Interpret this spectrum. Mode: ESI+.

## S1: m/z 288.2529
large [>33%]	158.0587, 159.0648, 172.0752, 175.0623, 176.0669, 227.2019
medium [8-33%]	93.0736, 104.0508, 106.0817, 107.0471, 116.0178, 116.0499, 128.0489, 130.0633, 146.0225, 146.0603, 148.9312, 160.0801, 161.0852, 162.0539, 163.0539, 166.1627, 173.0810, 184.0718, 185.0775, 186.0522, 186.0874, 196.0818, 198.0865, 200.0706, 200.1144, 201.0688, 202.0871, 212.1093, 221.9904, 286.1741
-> Best ion formula, uncertain: C16H34NO3+. Some main peaks are unassigned, so the spectrum may be mixed. Observed at 5.8 min.

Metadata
Source: Pseudomonas aeruginosa
MS platform: maXis
Treatment: no bicarbonate (control)
Strain: PACF09
Data set: Bicarbonate and Pseudomonas 3D
Tags: 3D Microbial culture
